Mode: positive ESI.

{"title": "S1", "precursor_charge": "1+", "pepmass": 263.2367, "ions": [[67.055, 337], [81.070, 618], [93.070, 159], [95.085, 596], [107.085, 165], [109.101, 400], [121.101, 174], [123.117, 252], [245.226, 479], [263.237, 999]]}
Losses from the precursor: H2O to 245.226. Fragments: 245.226 C18H29+, 123.117 C9H15+, 109.101 C8H13+, 95.085 C7H11+, 81.070 C6H9+, 67.055 C5H7+. Ion formula C18H31O+; adduct and structure open. Likely class: Fatty Acyls. Retention 8.0 min.

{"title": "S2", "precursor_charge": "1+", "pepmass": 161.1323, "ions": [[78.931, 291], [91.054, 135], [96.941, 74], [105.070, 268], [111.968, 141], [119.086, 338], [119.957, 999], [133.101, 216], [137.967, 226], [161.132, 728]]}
Losses from the precursor: C2H4 to 133.101, C3H6 to 119.086, C4H8 to 105.070. Ion formula C12H17+; adduct and structure open. A better scan would help confirm this. Retention 7.9 min.

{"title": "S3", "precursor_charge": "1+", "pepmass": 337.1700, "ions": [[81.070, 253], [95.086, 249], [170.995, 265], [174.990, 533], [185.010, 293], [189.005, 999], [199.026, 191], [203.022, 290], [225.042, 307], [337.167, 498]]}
By mass alone: 95.086 C7H11+, 81.070 C6H9+. Formula: undetermined. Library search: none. Retention 7.9 min.

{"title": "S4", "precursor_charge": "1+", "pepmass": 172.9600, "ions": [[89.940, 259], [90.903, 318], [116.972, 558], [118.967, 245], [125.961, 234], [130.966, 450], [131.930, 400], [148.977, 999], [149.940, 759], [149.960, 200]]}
Reads as inorganic or metal-containing ion. Retention 8.0 min.

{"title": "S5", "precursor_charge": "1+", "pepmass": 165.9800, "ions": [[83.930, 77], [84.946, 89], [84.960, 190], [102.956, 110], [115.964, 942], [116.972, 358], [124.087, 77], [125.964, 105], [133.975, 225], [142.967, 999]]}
Reads as inorganic or metal-containing ion. Retention 8.1 min.

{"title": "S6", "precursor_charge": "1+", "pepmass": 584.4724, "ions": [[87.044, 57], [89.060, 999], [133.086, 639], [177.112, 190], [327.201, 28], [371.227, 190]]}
Tentatively CCCCCCCCCCCCCCOCCOCCOCCOCCOCCOCCOCCOCCO or a related isomer (C30H62O9, [M+NH4]+). Retention 7.7 min.
Chance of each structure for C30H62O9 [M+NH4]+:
CCCCCCCCCCCCCCOCCOCCOCCOCCOCCOCCOCCOCCO: 60%
not listed: 40%

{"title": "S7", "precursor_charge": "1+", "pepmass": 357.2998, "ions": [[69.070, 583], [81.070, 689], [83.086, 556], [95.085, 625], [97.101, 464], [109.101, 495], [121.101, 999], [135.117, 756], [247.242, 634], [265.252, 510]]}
A weak lead: MG 18:1, C21H40O4, [M+H]+. Retention 7.7 min.

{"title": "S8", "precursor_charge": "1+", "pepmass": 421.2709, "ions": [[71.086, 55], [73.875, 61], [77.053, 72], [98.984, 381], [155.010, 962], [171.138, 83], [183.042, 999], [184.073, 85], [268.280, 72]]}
Fragment formulas: 183.042 C5H12O5P+, 171.138 C10H19O2+, 155.010 C3H8O5P+, 98.984 H4O4P+, 71.086 C5H11+. Best ion formula, uncertain: C21H42O6P+. Retention 7.9 min.

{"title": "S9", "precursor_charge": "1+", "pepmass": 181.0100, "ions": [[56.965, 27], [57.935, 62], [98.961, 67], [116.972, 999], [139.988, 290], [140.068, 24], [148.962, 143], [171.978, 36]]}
Reads as inorganic or metal-containing ion. Retention 7.9 min.

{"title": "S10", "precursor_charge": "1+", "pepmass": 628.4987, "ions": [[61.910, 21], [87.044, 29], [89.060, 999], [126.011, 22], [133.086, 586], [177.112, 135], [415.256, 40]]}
Peaks explained: 177.112 C8H17O4+, 133.086 C6H13O3+, 89.060 C4H9O2+. Tentatively CCCCCCCCCCCCCCOCCOCCOCCOCCOCCOCCOCCOCCOCCO or a related isomer (C32H66O10, [M+NH4]+). Retention 7.7 min.
Chance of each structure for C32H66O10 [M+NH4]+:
CCCCCCCCCCCCCCOCCOCCOCCOCCOCCOCCOCCOCCOCCO: 66%
not listed: 34%

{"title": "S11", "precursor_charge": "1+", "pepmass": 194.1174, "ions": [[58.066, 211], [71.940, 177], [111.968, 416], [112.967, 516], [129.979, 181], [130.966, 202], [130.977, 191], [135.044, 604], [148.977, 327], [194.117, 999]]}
Losses from the precursor: C3H9N to 135.044. Tentatively (4-carboxyphenyl)methyl-trimethylazanium, C[N+](C)(C)Cc1ccc(C(=O)O)cc1 (C11H16NO2, [M]+). Much of the strong signal is not assigned to this ion. Retention 7.9 min.

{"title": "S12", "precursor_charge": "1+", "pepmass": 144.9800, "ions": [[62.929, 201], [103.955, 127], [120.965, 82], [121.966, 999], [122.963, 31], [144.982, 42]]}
Reads as inorganic or metal-containing ion. Retention 7.9 min.

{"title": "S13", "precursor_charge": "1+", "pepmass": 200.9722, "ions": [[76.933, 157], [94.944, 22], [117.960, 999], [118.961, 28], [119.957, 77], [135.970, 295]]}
Reads as inorganic or metal-containing ion. Retention 7.9 min.

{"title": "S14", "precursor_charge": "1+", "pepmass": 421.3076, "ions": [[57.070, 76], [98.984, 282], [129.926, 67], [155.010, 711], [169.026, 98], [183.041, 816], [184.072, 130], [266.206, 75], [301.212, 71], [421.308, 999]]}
Best ion formula, uncertain: C27H42NaO2+. Another ion of the same compound would help confirm this. Retention 8.0 min.

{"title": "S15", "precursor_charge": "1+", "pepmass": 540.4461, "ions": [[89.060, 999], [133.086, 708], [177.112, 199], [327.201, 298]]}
Tentatively CCCCCCCCCCCCCCOCCOCCOCCOCCOCCOCCOCCO or a related isomer (C28H58O8, [M+NH4]+). Likely class: Organooxygen compounds. Retention 7.7 min.
Chance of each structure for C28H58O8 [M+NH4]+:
CCCCCCCCCCCCCCOCCOCCOCCOCCOCCOCCOCCO: 61%
not listed: 39%

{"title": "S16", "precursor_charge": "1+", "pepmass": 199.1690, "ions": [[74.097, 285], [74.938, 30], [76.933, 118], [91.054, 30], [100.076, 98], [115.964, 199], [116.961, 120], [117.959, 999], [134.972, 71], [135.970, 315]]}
Likely formula C12H22O2 ([M+H]+, ion C12H23O2+). Much of the strong signal is not assigned to this ion. Retention 7.7 min.

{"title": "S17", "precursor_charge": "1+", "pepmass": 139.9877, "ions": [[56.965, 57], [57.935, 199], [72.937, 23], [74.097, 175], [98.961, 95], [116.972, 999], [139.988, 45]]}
Reads as inorganic or metal-containing ion. Retention 7.9 min.

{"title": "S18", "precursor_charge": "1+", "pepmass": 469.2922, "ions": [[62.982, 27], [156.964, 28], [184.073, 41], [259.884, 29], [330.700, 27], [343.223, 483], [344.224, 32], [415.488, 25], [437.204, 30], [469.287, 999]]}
Formula candidates: C22H46O8P+ (38% of fragment height). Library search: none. Retention 7.6 min.

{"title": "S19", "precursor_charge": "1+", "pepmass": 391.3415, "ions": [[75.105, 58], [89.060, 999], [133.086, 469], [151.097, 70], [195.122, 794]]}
[M+H]+ of C22H46O5; probably 2-[2-[2-(2-tetradecoxyethoxy)ethoxy]ethoxy]ethanol, CCCCCCCCCCCCCCOCCOCCOCCOCCO or a near isomer. Likely class: Organooxygen compounds. Retention 7.8 min.
Chance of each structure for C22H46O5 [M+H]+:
2-[2-[2-(2-tetradecoxyethoxy)ethoxy]ethoxy]ethanol, CCCCCCCCCCCCCCOCCOCCOCCOCCO: 72%
not listed: 28%

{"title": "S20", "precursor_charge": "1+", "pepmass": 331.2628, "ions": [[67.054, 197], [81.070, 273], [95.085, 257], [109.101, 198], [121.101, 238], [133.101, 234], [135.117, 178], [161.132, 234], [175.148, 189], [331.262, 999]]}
A weak lead: FA 22:4;O, C22H36O3, [M+H-H2O]+. Retention 7.9 min.

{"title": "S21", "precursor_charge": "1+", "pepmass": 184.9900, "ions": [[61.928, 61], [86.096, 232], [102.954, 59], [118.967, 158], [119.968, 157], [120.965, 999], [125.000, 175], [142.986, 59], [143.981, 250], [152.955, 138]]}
Reads as inorganic or metal-containing ion. Retention 7.9 min.

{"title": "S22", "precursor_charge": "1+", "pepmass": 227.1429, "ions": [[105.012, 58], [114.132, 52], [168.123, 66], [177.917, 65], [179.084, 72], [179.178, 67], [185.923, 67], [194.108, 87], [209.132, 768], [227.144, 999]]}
Losses from the precursor: H2O to 209.132. Likely formula C16H18O ([M+H]+, ion C16H19O+). A better scan would help confirm this. Retention 8.0 min.
Chance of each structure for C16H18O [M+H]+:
OC12C3CCC(C3)C1C1CC2c2ccccc21: 10%
not listed: 90%

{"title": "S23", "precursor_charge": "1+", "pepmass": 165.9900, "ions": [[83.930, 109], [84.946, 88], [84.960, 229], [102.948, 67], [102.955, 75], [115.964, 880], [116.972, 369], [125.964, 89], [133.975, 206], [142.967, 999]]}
Reads as inorganic or metal-containing ion. Retention 7.8 min.

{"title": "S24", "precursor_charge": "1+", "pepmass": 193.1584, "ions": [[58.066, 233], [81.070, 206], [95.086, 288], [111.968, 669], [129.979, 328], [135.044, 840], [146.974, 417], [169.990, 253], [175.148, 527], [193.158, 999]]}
Losses from the precursor: H2O to 175.148. Likely formula C13H20O ([M+H]+, ion C13H21O+). Much of the strong signal is not assigned to this ion. Retention 7.9 min.

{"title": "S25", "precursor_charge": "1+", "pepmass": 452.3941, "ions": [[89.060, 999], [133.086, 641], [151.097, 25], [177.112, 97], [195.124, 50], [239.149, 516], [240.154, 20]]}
[M+NH4]+ of C24H50O6; probably CCCCCCCCCCCCCCOCCOCCOCCOCCOCCO or a near isomer. Likely class: Organooxygen compounds. Retention 7.8 min.
Chance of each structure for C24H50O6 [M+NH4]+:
CCCCCCCCCCCCCCOCCOCCOCCOCCOCCO: 75%
not listed: 25%

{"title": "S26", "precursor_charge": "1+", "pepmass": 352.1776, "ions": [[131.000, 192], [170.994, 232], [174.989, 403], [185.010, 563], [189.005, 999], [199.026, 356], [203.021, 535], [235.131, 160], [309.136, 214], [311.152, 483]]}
Reads as metal adduct ion. Retention 7.6 min.

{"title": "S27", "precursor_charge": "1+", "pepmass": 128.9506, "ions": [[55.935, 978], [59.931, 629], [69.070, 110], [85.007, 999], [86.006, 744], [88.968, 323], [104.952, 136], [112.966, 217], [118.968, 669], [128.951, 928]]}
Reads as inorganic or metal-containing ion. Retention 7.8 min.

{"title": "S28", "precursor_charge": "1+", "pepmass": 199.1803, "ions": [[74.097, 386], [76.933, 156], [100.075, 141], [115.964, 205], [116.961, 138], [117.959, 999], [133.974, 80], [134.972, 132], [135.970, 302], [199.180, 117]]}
Likely formula C11H22N2O ([M+H]+, ion C11H23N2O+). Much of the strong signal is not assigned to this ion. Retention 8.0 min.

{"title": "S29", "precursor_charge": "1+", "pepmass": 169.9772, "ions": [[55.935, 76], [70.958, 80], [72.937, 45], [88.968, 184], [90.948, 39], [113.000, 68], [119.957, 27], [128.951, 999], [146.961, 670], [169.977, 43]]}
Reads as inorganic or metal-containing ion. Retention 7.7 min.

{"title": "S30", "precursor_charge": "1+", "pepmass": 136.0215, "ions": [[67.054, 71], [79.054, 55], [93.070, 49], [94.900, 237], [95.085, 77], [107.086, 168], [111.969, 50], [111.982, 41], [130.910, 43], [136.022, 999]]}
Formula: undetermined. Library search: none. Retention 8.1 min.

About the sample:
Sample origin: Mus musculus
MS platform: Q Exactive
Preparation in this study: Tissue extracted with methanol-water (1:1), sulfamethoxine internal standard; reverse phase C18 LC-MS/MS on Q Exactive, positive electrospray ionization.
Extract: methanol-water (1:1)
Method: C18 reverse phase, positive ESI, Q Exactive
Sex: female
Material: bladder
Study: ABX 3D Mouse Plates 17-21
MassIVE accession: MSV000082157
